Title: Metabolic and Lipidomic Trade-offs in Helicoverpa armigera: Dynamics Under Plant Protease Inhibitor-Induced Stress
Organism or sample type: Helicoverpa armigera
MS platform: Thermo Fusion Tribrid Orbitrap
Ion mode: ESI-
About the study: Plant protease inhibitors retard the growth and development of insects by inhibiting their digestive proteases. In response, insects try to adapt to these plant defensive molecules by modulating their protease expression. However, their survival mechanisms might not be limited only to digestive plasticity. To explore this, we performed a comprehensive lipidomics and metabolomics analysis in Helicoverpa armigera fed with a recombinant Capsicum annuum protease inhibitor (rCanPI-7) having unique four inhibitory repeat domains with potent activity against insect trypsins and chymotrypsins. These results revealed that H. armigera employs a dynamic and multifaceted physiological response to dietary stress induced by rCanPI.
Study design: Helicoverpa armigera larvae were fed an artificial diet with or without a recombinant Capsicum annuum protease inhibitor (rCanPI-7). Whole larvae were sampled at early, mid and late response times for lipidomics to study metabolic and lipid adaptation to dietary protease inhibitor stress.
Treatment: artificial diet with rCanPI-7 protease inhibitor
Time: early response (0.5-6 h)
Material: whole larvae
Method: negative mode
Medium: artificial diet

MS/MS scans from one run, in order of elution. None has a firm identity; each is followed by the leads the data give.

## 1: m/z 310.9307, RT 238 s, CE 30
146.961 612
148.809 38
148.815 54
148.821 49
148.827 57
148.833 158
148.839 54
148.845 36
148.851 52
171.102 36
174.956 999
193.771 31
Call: Reads as inorganic or metal-containing ion. Confidence 0.65. The spectrum may be mixed.

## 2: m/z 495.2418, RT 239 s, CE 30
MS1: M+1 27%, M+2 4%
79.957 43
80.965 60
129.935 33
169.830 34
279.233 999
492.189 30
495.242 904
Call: Formula candidates: C26H39O7S- 0.77. The first would be C26H40O7S as [M-H]-. If C26H39O7S-: peaks explained: 279.233 C18H31O2-, 80.965 HO3S-. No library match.

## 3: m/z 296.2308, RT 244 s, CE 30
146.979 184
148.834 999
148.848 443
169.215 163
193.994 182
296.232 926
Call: Reads as inorganic or metal-containing ion. Confidence 0.80.

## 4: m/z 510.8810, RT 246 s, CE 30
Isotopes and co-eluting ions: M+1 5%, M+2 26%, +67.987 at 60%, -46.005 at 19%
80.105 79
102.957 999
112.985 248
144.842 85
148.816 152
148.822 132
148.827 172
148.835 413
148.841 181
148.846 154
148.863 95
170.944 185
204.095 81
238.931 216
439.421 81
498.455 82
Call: Reads as inorganic or metal-containing ion. Confidence 0.80.

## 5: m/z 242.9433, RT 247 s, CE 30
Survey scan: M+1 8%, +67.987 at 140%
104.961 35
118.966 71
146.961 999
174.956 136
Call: Reads as inorganic or metal-containing ion. A better scan would help confirm this. Confidence 0.78.

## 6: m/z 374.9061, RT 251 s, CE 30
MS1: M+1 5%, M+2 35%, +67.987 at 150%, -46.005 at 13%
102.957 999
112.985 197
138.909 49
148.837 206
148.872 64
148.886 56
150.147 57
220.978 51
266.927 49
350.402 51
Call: Reads as inorganic or metal-containing ion. Confidence 0.80.

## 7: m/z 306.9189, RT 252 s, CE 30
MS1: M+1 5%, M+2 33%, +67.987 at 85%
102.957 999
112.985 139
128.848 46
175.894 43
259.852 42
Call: Reads as inorganic or metal-containing ion. Confidence 0.65.

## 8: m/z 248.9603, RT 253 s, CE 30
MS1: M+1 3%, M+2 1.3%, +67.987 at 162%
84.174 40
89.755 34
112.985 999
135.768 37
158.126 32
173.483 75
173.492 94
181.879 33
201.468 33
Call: Reads as inorganic or metal-containing ion. A better scan would help confirm this. Confidence 0.78.

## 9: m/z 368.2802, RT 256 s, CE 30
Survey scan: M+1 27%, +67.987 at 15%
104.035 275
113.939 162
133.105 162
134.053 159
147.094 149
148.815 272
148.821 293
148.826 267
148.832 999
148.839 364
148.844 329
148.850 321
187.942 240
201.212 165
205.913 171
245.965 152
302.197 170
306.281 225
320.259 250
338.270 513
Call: Ion formula C21H38NO4-; adduct and structure open. A better scan would help confirm this. Some main peaks are unassigned, so the spectrum may be mixed.

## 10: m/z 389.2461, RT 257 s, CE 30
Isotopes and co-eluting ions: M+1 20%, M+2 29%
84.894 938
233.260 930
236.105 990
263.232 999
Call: Best ion formula, uncertain: C20H38O5P-. Another ion of the same compound would help confirm this. Some main peaks are unassigned, so the spectrum may be mixed.

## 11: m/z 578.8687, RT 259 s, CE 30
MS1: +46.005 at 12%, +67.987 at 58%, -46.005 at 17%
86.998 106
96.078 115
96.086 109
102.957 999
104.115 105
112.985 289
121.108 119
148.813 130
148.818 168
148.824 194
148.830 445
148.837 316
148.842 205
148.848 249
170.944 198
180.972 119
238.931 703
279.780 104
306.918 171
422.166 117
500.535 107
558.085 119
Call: Reads as inorganic or metal-containing ion. Confidence 0.80.

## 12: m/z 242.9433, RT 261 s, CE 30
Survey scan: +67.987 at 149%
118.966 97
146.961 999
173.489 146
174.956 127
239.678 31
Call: Reads as inorganic or metal-containing ion. A better scan would help confirm this. Confidence 0.78.

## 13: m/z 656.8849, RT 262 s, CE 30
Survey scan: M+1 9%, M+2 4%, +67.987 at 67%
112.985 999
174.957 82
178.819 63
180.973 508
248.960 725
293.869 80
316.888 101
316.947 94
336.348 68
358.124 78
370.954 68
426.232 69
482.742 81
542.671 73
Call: Reads as inorganic or metal-containing ion. Confidence 0.80.

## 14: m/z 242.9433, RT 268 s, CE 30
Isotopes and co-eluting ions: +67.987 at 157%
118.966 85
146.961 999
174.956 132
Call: Reads as inorganic or metal-containing ion. A better scan would help confirm this. Confidence 0.78.

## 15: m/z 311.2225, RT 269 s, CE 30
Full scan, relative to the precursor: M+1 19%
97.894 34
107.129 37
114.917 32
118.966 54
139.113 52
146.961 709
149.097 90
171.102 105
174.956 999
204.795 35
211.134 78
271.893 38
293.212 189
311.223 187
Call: Best ion formula, uncertain: C18H31O4-. Some main peaks are unassigned, so the spectrum may be mixed.
